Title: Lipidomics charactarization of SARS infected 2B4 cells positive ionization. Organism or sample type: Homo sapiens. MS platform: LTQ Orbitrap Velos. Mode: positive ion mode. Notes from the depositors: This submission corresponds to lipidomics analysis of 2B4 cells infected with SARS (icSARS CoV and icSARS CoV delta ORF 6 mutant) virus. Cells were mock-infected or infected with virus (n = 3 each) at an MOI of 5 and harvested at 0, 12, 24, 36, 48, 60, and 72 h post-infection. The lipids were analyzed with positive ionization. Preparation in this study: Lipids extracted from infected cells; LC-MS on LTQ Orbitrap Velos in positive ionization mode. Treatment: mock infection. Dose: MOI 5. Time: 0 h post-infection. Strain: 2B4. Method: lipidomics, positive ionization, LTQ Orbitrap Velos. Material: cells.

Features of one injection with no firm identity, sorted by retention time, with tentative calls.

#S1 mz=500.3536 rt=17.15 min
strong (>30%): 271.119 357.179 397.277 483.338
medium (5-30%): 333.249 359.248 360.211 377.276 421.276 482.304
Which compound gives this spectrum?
Ion formula C27H50NO7+; adduct and structure open. A better scan would help confirm this.

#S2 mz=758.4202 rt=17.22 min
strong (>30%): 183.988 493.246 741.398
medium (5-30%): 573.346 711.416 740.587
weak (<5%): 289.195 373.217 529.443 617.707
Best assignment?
Tentative composition C46H56N5O5+. (p = 0.56).
Peaks: m/z 741.398 C46H53N4O5+ loss of NH3

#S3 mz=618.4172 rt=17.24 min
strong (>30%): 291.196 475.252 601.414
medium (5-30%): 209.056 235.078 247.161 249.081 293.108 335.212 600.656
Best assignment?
Tentative composition C32H60NO10+. A better scan would help confirm this. (p = 0.90).
Peaks: m/z 235.078 C9H15O7+; m/z 291.196 C21H25N+•; m/z 475.252 C23H39O10+ loss of C9H21N; m/z 601.414 C32H59NO9+•

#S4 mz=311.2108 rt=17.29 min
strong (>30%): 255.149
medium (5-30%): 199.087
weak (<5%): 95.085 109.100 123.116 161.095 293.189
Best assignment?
C18H32O2P+; most likely C18H31O2P as [M+H]+. No structure assigned. (p = 0.79).
Peaks: m/z 199.087 C10H16O2P+ loss of C8H16; m/z 255.149 C14H24O2P+ loss of C4H8
Chance of each structure for C18H31O2P [M+H]+: CC(C)(C)c1cc(C(C)(C)C)c(OPO)c(C(C)(C)C)c1 (in silico) (0.15); not listed (0.85)

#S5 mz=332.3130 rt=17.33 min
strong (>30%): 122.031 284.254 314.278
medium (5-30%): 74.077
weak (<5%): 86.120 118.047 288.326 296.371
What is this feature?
Tentative composition C19H42NO3+. A better scan would help confirm this.

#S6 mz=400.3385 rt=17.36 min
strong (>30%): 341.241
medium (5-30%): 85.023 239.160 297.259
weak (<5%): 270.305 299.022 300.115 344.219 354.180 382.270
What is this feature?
Ion formula C23H46NO4+; adduct and structure open. A better scan would help confirm this. Much of the strong signal is not assigned to this ion.

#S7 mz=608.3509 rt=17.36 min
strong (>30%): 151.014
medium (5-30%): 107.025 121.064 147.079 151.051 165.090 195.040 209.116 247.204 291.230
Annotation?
Ranked ion formulas (unconfirmed): C29H55NO10P+ (100% of fragment height). Top candidate: [M+H]+ of C29H54NO10P. If C29H55NO10P+: assigned ions: 291.230 C19H31O2+, 247.204 C17H27O+, 209.116 C12H17O3+, 195.040 C6H12O5P+, 165.090 C10H13O2+, 151.051 C5H12O3P+, 151.014 C4H8O4P+, 147.079 C10H11O+, 121.064 C8H9O+. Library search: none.

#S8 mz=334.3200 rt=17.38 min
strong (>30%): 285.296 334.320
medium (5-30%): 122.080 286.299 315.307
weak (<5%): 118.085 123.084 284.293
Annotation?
Low-mass fragments fit 122.080 C4H12NO3+, 118.085 C5H12NO2+. Formula: undetermined. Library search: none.

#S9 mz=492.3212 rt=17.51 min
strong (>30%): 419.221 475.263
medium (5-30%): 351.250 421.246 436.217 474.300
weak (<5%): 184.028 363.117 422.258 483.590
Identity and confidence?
Tentative composition C28H47NO4P+. A better scan would help confirm this.

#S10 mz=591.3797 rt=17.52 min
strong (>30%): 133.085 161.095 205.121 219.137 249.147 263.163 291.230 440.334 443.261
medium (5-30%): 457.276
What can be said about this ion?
Low-mass fragments fit 133.085 C6H13O3+. Often a marker: 133.085 (polyethylene glycol unit); isomers are possible. Ranked ion formulas (unconfirmed): C29H55N2O10+ (100% of fragment height). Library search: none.

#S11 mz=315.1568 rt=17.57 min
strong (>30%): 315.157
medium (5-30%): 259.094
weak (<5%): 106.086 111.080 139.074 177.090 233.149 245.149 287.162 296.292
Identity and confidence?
Tentative composition C19H23O4+. A better scan would help confirm this. (p = 0.81).
Peaks: m/z 111.080 C7H11O+; m/z 139.074 C8H11O2+ loss of C11H12O2; m/z 177.090 C11H13O2+ loss of C8H10O2; m/z 259.094 C15H15O4+ loss of C4H8; m/z 287.162 C18H23O3+ loss of CO; m/z 315.157 precursor

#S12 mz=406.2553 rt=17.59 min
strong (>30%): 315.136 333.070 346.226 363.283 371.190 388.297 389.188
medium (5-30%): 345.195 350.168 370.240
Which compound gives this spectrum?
Tentative composition C23H36NO5+. A better scan would help confirm this. Much of the strong signal is not assigned to this ion.

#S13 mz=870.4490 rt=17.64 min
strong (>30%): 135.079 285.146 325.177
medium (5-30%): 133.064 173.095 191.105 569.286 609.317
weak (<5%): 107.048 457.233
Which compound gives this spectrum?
C54H64NO9+; most likely C54H60O9 as [M+NH4]+. No structure assigned. (p = 0.82).
Peaks: m/z 133.064 C9H9O+; m/z 135.079 C9H11O+; m/z 173.095 C12H13O+; m/z 191.105 C12H15O2+; m/z 285.146 C18H21O3+; m/z 325.177 C21H25O3+; m/z 457.233 C30H33O4+; m/z 569.286 C36H41O6+; m/z 609.317 C39H45O6+
Chance of each structure for C54H60O9 [M+NH4]+: CC1(C)c2ccc(cc2)OCC(O)COc2ccc(cc2)C(C)(C)c2ccc(cc2)OCC(O)COc2ccc(cc2)C(C)(C)c2ccc(cc2)OCC(O)COc2ccc1cc2 (0.16); CC(C)(c1ccc(O)cc1)c1ccc(OCC(O)COc2ccc(C(C)(C)c3ccc(OCC(O)COc4ccc(C(C)(C)c5ccc(OCC6CO6)cc5)cc4)cc3)cc2)cc1 (in silico) (0.06); C=C(C)c1ccccc1OCC(O)COc1ccc(C(C)(C)c2ccc(OCC(O)COc3ccc(C(C)(C)c4ccc(OCC(O)COc5ccccc5)cc4)cc3)cc2)cc1 (in silico) (0.03); not listed (0.75)

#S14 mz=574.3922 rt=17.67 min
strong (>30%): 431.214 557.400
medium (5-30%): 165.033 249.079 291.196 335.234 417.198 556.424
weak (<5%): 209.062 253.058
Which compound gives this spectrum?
Ion formula C30H56NO9+; adduct and structure open. A better scan would help confirm this. Much of the strong signal is not assigned to this ion.

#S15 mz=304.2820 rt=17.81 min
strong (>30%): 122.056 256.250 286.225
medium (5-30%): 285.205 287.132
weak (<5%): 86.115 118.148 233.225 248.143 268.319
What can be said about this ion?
Ion formula C17H38NO3+; adduct and structure open. A better scan would help confirm this.

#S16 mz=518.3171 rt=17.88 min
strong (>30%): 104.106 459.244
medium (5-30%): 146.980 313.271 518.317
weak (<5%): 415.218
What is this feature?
Probably LPC 16:0, C24H50NO7P, as [M+Na]+. (p = 0.73).
Peaks: m/z 104.106 C5H14NO+; m/z 146.980 C2H5NaO4P+; m/z 313.271 C19H37O3+; m/z 459.244 C21H41NaO7P+ loss of C3H9N; m/z 518.317 precursor

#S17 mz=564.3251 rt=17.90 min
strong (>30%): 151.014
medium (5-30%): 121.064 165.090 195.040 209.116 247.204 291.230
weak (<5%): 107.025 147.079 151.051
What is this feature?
Ranked ion formulas (unconfirmed): C27H51NO9P+ (100% of fragment height). Top candidate: [M+H]+ of C27H50NO9P. If C27H51NO9P+: main product ions: 291.230 C19H31O2+, 247.204 C17H27O+, 209.116 C12H17O3+, 195.040 C6H12O5P+, 165.090 C10H13O2+, 151.014 C4H8O4P+, 147.079 C10H11O+, 121.064 C8H9O+. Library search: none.

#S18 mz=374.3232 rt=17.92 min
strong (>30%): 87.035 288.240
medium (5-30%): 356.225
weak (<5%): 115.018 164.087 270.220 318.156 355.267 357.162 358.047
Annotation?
Tentative composition C21H44NO4+. A better scan would help confirm this. Much of the strong signal is not assigned to this ion.

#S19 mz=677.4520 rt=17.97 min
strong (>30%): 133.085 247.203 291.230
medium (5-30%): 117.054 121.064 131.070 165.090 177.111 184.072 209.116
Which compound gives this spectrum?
Low-mass fragments fit 131.070 C6H11O3+, 117.054 C5H9O3+. Ranked ion formulas (unconfirmed): C46H61O4+ (91% of fragment height); C34H65N2O11+ (94% of fragment height). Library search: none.

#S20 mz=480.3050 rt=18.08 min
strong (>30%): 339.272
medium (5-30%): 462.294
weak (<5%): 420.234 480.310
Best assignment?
Probably LPE 18:1, C23H46NO7P, as [M+H]+. A better scan would help confirm this. (p = 0.75).
Peaks: m/z 462.294 C23H45NO6P+ loss of H2O; m/z 480.310 precursor

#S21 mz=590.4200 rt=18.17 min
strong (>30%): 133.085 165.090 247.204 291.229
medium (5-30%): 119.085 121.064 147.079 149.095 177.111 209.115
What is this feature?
[M+NH4]+ of C31H56O9; a weak lead is CCCCCCCCCc1ccc(OCCOCCOCCOCCOCCOCCOCCOCCO)cc1 or something close to it. (p = 0.52).
Peaks: m/z 119.085 C9H11+; m/z 121.064 C8H9O+; m/z 147.079 C10H11O+; m/z 149.095 C10H13O+; m/z 165.090 C10H13O2+; m/z 209.115 C12H17O3+; m/z 247.204 C17H27O+; m/z 291.229 C19H31O2+
Chance of each structure for C31H56O9 [M+NH4]+: CCCCCCCCCc1ccc(OCCOCCOCCOCCOCCOCCOCCOCCO)cc1 (0.17); CCCCCCC(C)(C)c1ccc(OCCOCCOCCOCCOCCOCCOCCOCCO)cc1 (0.06); CCC(C)CCC(CC)c1ccc(OCCOCCOCCOCCOCCOCCOCCOCCO)cc1 (0.04); CCCCC(CCCC)c1ccc(OCCOCCOCCOCCOCCOCCOCCOCCO)cc1 (0.04); CCCCCC(C)(CC)c1ccc(OCCOCCOCCOCCOCCOCCOCCOCCO)cc1 (0.03); not listed (0.66)

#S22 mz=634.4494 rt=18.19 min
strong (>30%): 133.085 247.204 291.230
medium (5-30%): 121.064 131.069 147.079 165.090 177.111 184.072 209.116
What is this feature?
Tentatively Nonoxynol-9, CCCCCCCCCc1ccc(OCCOCCOCCOCCOCCOCCOCCOCCOCCO)cc1 (C33H60O10, [M+NH4]+). Class: Phenol ethers. (p = 0.65).
Peaks: m/z 121.064 C8H9O+; m/z 131.069 C6H11O3+; m/z 133.085 C6H13O3+; m/z 147.079 C10H11O+; m/z 165.090 C10H13O2+; m/z 177.111 C8H17O4+; m/z 184.072 C9H12O4+•; m/z 209.116 C12H17O3+; m/z 247.204 C17H27O+; m/z 291.230 C19H31O2+
Chance of each structure for C33H60O10 [M+NH4]+: Nonoxynol-9, CCCCCCCCCc1ccc(OCCOCCOCCOCCOCCOCCOCCOCCOCCO)cc1 (0.65); CCC(C)CC(C)(CC)c1ccc(OCCOCCOCCOCCOCCOCCOCCOCCOCCO)cc1 (0.06); CCC(C)CCC(CC)c1ccc(OCCOCCOCCOCCOCCOCCOCCOCCOCCO)cc1 (0.05); CCCCCCC(C)(C)c1ccc(OCCOCCOCCOCCOCCOCCOCCOCCOCCO)cc1 (0.04); not listed (0.20)

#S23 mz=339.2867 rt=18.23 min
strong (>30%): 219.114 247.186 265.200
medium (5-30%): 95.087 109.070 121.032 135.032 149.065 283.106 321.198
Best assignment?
Tentative composition C21H39O3+. A better scan would help confirm this. Much of the strong signal is not assigned to this ion.

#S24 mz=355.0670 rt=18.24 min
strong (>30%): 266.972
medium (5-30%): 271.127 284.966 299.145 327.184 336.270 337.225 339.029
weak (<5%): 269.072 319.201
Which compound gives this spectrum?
Reads as siloxane background ion. A better scan would help confirm this. (p = 0.93)

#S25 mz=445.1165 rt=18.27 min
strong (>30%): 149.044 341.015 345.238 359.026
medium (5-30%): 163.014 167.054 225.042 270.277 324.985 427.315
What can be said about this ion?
Reads as siloxane background ion. (p = 0.95)

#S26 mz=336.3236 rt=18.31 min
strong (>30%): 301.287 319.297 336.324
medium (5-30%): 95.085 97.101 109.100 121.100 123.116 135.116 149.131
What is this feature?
A weak lead: FA 22:2 amide, C22H41NO, [M+H]+. (p = 0.81).
Peaks: m/z 95.085 C7H11+; m/z 97.101 C7H13+; m/z 109.100 C8H13+; m/z 121.100 C9H13+; m/z 123.116 C9H15+; m/z 135.116 C10H15+; m/z 149.131 C11H17+ loss of C11H25NO; m/z 301.287 C22H37+ loss of H2O + NH3; m/z 319.297 C22H39O+ loss of NH3; m/z 336.324 precursor

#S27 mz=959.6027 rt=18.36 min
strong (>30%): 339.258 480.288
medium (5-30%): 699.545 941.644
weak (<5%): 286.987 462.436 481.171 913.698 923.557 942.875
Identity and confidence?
Probably LPE 18:1, C23H46NO7P, as [2M+H]+. Another ion of the same compound would help confirm this. (p = 0.85)

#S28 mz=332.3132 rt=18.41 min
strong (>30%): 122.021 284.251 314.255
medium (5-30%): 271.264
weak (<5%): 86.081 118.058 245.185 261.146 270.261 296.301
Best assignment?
Tentative composition C19H42NO3+. A better scan would help confirm this.

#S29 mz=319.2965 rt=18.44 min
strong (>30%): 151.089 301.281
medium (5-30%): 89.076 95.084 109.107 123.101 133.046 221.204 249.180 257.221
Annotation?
Tentative composition C22H39O+.

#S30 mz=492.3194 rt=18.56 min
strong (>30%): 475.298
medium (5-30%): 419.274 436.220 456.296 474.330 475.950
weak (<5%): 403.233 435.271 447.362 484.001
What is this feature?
Tentative composition C28H47NO4P+. Another ion of the same compound would help confirm this.
